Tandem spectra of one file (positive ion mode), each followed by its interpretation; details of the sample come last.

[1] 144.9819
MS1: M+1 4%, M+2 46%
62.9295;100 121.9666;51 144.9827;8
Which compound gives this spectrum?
Reads as inorganic or metal-containing ion. (p = 0.80). Observed at 27.3 min. CE 53.

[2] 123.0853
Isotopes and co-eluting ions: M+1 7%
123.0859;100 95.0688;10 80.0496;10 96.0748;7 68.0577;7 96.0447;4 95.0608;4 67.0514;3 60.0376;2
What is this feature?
Mass differences fit HCN to 96.0748. No confident formula. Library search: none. Observed at 27.3 min. CE 53.

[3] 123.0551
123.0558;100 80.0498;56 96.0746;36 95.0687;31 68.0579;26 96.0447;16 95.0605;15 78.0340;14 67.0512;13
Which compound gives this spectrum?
[M+H]+ of C6H6N2O: Nicotinamide, NC(=O)c1cccnc1. The spectrum may be mixed. Observed at 27.3 min. CE 53.

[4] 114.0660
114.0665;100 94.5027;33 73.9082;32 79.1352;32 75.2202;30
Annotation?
Ion formula probably C4H8N3O+. This scan alone may not settle the call. The spectrum may be mixed. Observed at 27.3 min. CE 53.

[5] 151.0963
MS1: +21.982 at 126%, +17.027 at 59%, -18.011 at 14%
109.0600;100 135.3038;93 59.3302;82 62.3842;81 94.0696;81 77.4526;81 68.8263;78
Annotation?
Ion formula probably C6H15O4+. This scan alone may not settle the call. Much of the strong signal is not assigned to this ion. Observed at 27.3 min. CE 53.

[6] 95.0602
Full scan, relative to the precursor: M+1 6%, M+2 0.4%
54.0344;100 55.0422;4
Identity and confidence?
The ion is C5H7N2+. (p = 1.00). Observed at 27.4 min. CE 53.
Peak assignments: 54.0344: C3H4N+

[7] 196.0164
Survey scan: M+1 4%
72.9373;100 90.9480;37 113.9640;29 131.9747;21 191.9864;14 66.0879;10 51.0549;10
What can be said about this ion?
Reads as inorganic or metal-containing ion. (p = 0.80). Observed at 27.4 min. CE 53.

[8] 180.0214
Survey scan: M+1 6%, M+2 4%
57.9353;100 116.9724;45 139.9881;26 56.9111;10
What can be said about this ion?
Reads as inorganic or metal-containing ion. This scan alone may not settle the call. (p = 0.78). Observed at 27.4 min. CE 53.

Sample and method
Organism: Rattus norvegicus
Instrument: Thermo Q Exactive Orbitrap
Study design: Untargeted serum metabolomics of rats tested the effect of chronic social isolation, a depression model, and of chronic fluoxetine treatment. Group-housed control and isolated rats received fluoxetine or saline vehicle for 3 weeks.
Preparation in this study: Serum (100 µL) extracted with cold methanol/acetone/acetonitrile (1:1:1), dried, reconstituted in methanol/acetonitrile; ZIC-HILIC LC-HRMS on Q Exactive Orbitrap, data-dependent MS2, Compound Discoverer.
Material: serum
Treatment: vehicle (saline)
Health: control (group housed)
Time: 3 weeks treatment
Title: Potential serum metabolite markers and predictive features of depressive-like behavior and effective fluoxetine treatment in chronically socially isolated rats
